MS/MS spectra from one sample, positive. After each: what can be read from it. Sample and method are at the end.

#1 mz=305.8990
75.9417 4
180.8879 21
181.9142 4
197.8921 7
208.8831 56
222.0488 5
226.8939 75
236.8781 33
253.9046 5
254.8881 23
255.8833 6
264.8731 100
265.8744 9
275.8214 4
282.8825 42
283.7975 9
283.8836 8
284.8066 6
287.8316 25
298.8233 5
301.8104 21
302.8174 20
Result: Reads as inorganic or metal-containing ion. Elutes at 12.3 min.

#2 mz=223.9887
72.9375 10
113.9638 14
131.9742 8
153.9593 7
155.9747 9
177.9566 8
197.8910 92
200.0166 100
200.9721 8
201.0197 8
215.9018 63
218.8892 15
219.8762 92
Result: Reads as inorganic or metal-containing ion. Elutes at 12.3 min.

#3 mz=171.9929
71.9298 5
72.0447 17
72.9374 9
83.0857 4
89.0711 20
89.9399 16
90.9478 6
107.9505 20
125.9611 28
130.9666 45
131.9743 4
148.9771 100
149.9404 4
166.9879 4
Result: Reads as inorganic or metal-containing ion. Elutes at 12.3 min.

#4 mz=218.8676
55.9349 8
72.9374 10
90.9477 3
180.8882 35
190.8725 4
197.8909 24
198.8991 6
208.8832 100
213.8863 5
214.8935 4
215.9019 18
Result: Reads as inorganic or metal-containing ion. Elutes at 12.3 min.

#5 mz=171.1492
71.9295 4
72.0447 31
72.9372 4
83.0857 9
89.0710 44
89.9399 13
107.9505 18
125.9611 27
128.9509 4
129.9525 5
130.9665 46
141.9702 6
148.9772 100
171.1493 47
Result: Ion formula probably C9H19N2O+. Some main peaks are unassigned, so the spectrum may be mixed. Elutes at 12.3 min.

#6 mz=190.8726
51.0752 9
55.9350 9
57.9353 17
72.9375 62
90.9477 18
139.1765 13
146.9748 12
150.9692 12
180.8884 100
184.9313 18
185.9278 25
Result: Reads as inorganic or metal-containing ion. Elutes at 12.3 min.

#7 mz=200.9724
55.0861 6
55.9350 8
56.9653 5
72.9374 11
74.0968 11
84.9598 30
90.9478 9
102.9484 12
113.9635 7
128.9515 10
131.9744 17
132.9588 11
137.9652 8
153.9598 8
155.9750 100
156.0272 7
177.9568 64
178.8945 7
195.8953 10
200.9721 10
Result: Reads as inorganic or metal-containing ion. Elutes at 12.3 min.

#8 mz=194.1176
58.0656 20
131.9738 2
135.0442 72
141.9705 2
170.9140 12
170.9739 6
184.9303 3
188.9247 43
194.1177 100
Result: [M]+ of C11H16NO2; a weak lead is (4-carboxyphenyl)methyl-trimethylazanium, C[N+](C)(C)Cc1ccc(C(=O)O)cc1 or something close to it. Likely class: Benzene and substituted derivatives. Elutes at 12.3 min.
Structure candidates for C11H16NO2 [M]+, most likely first: (4-carboxyphenyl)methyl-trimethylazanium, C[N+](C)(C)Cc1ccc(C(=O)O)cc1, p=0.39; (3-carboxyphenyl)methyl-trimethylazanium, C[N+](C)(C)Cc1cccc(C(=O)O)c1, p=0.03; not listed, p=0.58
Annotated peaks: 194.1177 C11H16NO2+ (precursor); 135.0442 C8H7O2+ (C3H9N lost); 58.0656 C3H8N+

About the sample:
Sample origin: Mus musculus
MS platform: Q Exactive
Run details: material: liver; method: reverse phase C18, positive ESI, Q Exactive; extract: methanol-water (1:1)
Study: ABX 3D Mouse Plates 1-16
